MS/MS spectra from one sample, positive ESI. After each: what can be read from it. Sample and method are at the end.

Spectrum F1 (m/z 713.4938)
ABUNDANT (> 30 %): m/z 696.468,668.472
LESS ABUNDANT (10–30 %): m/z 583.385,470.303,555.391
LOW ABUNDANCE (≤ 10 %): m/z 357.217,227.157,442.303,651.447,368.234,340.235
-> Mass differences fit NH3 to 696.468, CH3NO to 668.472. Tentative formulas, best first: C38H69N2O10+, score 0.35. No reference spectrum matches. It comes off at 8.2 min.

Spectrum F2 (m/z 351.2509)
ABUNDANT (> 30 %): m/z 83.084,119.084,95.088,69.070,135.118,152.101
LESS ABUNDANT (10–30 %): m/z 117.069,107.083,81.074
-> By mass alone: 135.118 C10H15+, 69.070 C5H9+. No confident formula. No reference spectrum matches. It comes off at 8.2 min.

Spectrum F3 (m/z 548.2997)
ABUNDANT (> 30 %): m/z 119.086 [C9H11+],531.269
LESS ABUNDANT (10–30 %): m/z 133.065 [C9H9O+],263.129 [C15H19O4+],411.180 [C24H27O6+],397.202 [C24H29O5+],307.117 [C16H19O6+]
LOW ABUNDANCE (≤ 10 %): m/z 111.043 [C6H7O2+],83.053,157.054,502.081,263.148 [C12H23O6+],91.055 [C7H7+],135.078
-> C33H42NO6+; most likely C33H38O6 as [M+NH4]+. No structure assigned. It comes off at 8.1 min.

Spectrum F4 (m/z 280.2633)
ABUNDANT (> 30 %): m/z 81.071 [C6H9+],95.086 [C7H11+],67.056,69.072 [C5H9+],109.101 [C8H13+],83.087 [C6H11+],79.056 [C6H7+],93.070 [C7H9+],91.055 [C7H7+]
LESS ABUNDANT (10–30 %): m/z 105.070 [C8H9+],133.101 [C10H13+],119.085 [C9H11+],107.086 [C8H11+],263.235 [C18H31O+ (loss of NH3)],97.101 [C7H13+],245.225 [C18H29+ (loss of H2O + NH3)],121.100 [C9H13+],55.057,123.117 [C9H15+],147.116 [C11H15+],161.132,135.116 [C10H15+]
-> Best ion formula, uncertain: C18H34NO+. It comes off at 8.3 min.

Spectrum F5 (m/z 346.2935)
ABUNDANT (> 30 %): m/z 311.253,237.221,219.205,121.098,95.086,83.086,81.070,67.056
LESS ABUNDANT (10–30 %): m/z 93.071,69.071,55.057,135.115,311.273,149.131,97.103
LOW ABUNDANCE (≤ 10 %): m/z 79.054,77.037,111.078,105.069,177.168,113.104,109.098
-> Best ion formula, uncertain: C19H40NO4+. Another ion of the same compound would help confirm this. It comes off at 8.2 min.

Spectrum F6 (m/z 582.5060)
ABUNDANT (> 30 %): m/z 254.249 [C16H32NO+],311.263
LESS ABUNDANT (10–30 %): m/z 531.395,219.210 [C16H27+],311.246,237.220 [C16H29O+],81.075,547.396
LOW ABUNDANCE (≤ 10 %): m/z 123.117 [C9H15+],111.116 [C8H15+],173.131,100.079,219.176 [C15H23O+],209.147
-> Best ion formula, uncertain: C35H68NO5+. A better scan would help confirm this. It comes off at 8.2 min.

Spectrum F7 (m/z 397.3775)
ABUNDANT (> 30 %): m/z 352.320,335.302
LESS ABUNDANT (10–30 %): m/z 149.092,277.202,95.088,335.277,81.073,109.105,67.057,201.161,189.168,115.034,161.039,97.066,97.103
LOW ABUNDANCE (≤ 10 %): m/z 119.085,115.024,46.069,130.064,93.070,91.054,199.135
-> Mass differences fit C2H7N to 352.320. By mass alone: 97.103 C7H13+, 93.070 C7H9+. No confident formula. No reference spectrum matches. It comes off at 8.2 min.

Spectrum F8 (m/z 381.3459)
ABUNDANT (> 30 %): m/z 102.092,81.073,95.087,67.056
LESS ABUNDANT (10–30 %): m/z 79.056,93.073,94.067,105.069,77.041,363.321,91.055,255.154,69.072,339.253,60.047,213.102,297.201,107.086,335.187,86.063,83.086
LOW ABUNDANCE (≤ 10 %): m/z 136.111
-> By mass alone: 107.086 C8H11+, 95.087 C7H11+, 94.067 C6H8N+, 91.055 C7H7+, 83.086 C6H11+, 79.056 C6H7+, 69.072 C5H9+. Often a marker: 91.055 (benzyl or tropylium); isomers are possible. No confident formula. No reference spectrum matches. It comes off at 8.3 min.

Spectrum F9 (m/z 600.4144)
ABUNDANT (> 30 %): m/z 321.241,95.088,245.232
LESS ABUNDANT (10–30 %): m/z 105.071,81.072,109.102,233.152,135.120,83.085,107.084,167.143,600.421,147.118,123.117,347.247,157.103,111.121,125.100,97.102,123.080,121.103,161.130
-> By mass alone: 109.102 C8H13+, 97.102 C7H13+, 83.085 C6H11+. No confident formula. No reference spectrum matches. It comes off at 8.3 min.

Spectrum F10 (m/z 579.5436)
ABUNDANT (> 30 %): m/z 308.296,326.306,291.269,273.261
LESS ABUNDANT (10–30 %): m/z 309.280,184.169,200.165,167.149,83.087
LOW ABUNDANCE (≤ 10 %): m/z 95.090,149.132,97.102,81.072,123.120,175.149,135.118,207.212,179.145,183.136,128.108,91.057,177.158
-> By mass alone: 135.118 C10H15+, 97.102 C7H13+, 83.087 C6H11+. Tentative formulas, best first: C36H71N2O3+, score 0.18. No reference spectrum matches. It comes off at 8.2 min.

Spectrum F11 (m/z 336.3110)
ABUNDANT (> 30 %): m/z 336.312 [precursor]
LESS ABUNDANT (10–30 %): m/z 280.252 [C15H30N5+ (loss of C4H8)],224.187 [C11H22N5+]
LOW ABUNDANCE (≤ 10 %): m/z 155.154 [C9H19N2+],168.125 [C7H14N5+],126.103 [C6H12N3+],180.150 [C10H18N3+],112.064,99.093 [C5H11N2+],124.088 [C6H10N3+],70.039,57.073,238.061
-> [M+H]+ of C19H37N5; best candidate, uncertain: 2-N,2-N,4-N,4-N-tetrabutyl-1,3,5-triazine-2,4-diamine, CCCCN(CCCC)c1ncnc(N(CCCC)CCCC)n1. It comes off at 8.3 min.
Possible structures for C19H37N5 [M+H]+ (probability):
  2-N,2-N,4-N,4-N-tetrabutyl-1,3,5-triazine-2,4-diamine, CCCCN(CCCC)c1ncnc(N(CCCC)CCCC)n1: 59%
  CC(C)CN(CC(C)C)c1ncnc(N(CC(C)C)CC(C)C)n1 (in silico): 3%
  other: 38%

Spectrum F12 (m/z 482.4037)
ABUNDANT (> 30 %): m/z 283.174 [C12H27O7+],89.060,133.087
LESS ABUNDANT (10–30 %): m/z 177.112,482.403 [precursor],465.368,45.037,465.389
LOW ABUNDANCE (≤ 10 %): m/z 239.147 [C10H23O6+],197.070
-> C25H56NO7+; most likely C25H52O7 as [M+NH4]+. No structure assigned. It comes off at 8.3 min.
Possible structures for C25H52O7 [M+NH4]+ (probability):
  CCCCCCCCCCCCCOCCOCCOCCOCCOCCOCCO: 13%
  CCCCCCCCCCCC(C)OCCOCCOCCOCCOCCOCCO (in silico): 7%
  other: 80%

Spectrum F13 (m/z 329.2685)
ABUNDANT (> 30 %): m/z 237.219,121.100 [C9H13+],81.071 [C6H9+],135.116 [C10H15+],69.072,95.088,311.258 [C19H35O3+ (loss of H2O)],219.211 [C16H27+],98.984,97.102 [C7H13+],67.055 [C5H7+],93.070 [C7H9+],83.088,55.056 [C4H7+],107.085 [C8H11+],79.057,109.101 [C8H13+],149.132 [C11H17+]
LESS ABUNDANT (10–30 %): m/z 111.117 [C8H15+],163.152,280.236,97.066 [C6H9O+]
-> Composition C19H37O4+; not identified further. Likely class: Glycerolipids. It comes off at 8.2 min.

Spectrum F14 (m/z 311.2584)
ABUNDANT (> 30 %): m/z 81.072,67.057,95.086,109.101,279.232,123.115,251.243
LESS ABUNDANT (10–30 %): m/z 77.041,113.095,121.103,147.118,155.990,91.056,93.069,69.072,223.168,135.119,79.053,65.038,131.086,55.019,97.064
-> Mass differences fit CH4O to 279.232. By mass alone: 121.103 C9H13+, 55.019 C3H3O+. No confident formula. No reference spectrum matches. It comes off at 8.1 min.

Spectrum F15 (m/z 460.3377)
ABUNDANT (> 30 %): m/z 425.304 [C28H41O3+ (loss of H2O + NH3)],381.291,297.194
LESS ABUNDANT (10–30 %): m/z 299.160,339.249,255.144,131.081,81.073,442.351,247.148 [C19H19+],355.229,311.254,69.070 [C5H9+],145.097,143.081,213.101,133.103,287.207,57.073
LOW ABUNDANCE (≤ 10 %): m/z 197.102,107.081,105.074
-> Best ion formula, uncertain: C28H46NO4+. A better scan would help confirm this. It comes off at 8.2 min.

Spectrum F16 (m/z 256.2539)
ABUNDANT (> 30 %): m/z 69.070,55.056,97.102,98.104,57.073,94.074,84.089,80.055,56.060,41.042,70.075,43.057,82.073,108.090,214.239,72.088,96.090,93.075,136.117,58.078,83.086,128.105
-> No confident formula. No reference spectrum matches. It comes off at 8.1 min.

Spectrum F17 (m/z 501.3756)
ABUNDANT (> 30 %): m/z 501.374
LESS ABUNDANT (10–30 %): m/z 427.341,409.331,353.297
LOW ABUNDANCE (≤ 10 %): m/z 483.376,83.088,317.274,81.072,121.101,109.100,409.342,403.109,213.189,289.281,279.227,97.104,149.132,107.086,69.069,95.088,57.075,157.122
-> By mass alone: 107.086 C8H11+, 69.069 C5H9+. No confident formula. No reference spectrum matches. It comes off at 8.1 min.

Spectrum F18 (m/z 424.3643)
ABUNDANT (> 30 %): m/z 407.334 [C22H47O6+ (loss of NH3)],89.060,133.087
LESS ABUNDANT (10–30 %): m/z 239.149 [C10H23O6+],45.036,169.025,312.252,57.075,169.192,85.100 [C6H13+]
LOW ABUNDANCE (≤ 10 %): m/z 308.294 [C20H38NO+],239.160,71.087 [C5H11+],177.110,363.304,101.064,69.071 [C5H9+],117.092 [C6H13O2+],97.100 [C7H13+]
-> [M+NH4]+ of C22H46O6; probably Laureth-5, CCCCCCCCCCCCOCCOCCOCCOCCOCCO or a near isomer. Likely class: Organooxygen compounds. It comes off at 8.1 min.
Possible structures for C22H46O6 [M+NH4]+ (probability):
  Laureth-5, CCCCCCCCCCCCOCCOCCOCCOCCOCCO: 76%
  other: 24%

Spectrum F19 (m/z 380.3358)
ABUNDANT (> 30 %): m/z 363.309 [C20H43O5+ (loss of NH3)],89.060,133.086
LESS ABUNDANT (10–30 %): m/z 195.123 [C8H19O5+],45.037,177.111,57.072 [C4H9+],276.223,85.103 [C6H13+]
LOW ABUNDANCE (≤ 10 %): m/z 71.088,151.095 [C6H15O4+],102.129,130.067,301.273 [C18H37O3+ (loss of C2H9NO2)]
-> [M+NH4]+ of C20H42O5; probably 3,6,9,12-Tetraoxatetracosan-1-ol, CCCCCCCCCCCCOCCOCCOCCOCCO or a near isomer. Likely class: Organooxygen compounds. It comes off at 8.2 min.
Possible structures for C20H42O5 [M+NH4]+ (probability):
  3,6,9,12-Tetraoxatetracosan-1-ol, CCCCCCCCCCCCOCCOCCOCCOCCO: 79%
  2-[2-[2-[2-(3-methylundecoxy)ethoxy]ethoxy]ethoxy]ethanol, CCCCCCCCC(C)CCOCCOCCOCCOCCO: 6%
  other: 15%

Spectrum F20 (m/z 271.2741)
ABUNDANT (> 30 %): m/z 254.247 [C16H32NO+ (loss of NH3)],237.225,83.086 [C6H11+],69.072,97.101 [C7H13+],219.210,149.131,55.057,81.072 [C6H9+]
LESS ABUNDANT (10–30 %): m/z 107.087 [C8H11+],135.118 [C10H15+],114.091 [C6H12NO+],111.117 [C8H15+],95.085 [C7H11+],111.082 [C7H11O+],41.042,163.148,71.087,43.057,93.073,57.070 [C4H9+],97.066 [C6H9O+]
-> C16H35N2O+; most likely C16H34N2O as [M+H]+. No structure assigned. Likely class: Fatty Acyls. It comes off at 8.1 min.
Possible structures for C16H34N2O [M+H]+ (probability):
  16-aminohexadecanamide, NCCCCCCCCCCCCCCCC(N)=O: 16%
  other: 84%

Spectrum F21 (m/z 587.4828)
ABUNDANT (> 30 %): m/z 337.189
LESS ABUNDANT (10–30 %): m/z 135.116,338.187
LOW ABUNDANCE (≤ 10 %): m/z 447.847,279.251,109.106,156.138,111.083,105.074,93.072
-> Best ion formula, uncertain: C29H67N2O9+. Another ion of the same compound would help confirm this. Much of the strong signal is not assigned to this ion. It comes off at 8.3 min.

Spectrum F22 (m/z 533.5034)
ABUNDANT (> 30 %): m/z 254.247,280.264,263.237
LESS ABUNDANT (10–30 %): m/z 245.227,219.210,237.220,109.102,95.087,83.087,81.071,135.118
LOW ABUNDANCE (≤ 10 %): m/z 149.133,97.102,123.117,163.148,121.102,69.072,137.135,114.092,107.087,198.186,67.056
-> Tentative formulas, best first: C34H65N2O2+, score 0.53. Under C34H65N2O2+: fragment formulas: 280.264 C18H34NO+, 263.237 C18H31O+, 254.247 C16H32NO+, 245.227 C18H29+, 237.220 C16H29O+, 219.210 C16H27+, 198.186 C12H24NO+, 163.148 C12H19+, 149.133 C11H17+, 135.118 C10H15+, 123.117 C9H15+, 121.102 C9H13+, 114.092 C6H12NO+, 109.102 C8H13+, 107.087 C8H11+, 97.102 C7H13+, 95.087 C7H11+, 83.087 C6H11+, 81.071 C6H9+. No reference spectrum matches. It comes off at 8.3 min.

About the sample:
Source given for the study: unidentified soil organisms
Mass spectrometer: TripleTOF 5600
Study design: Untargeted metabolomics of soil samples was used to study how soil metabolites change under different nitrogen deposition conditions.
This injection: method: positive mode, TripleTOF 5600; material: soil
Study: Nitrogen deposition soil samples
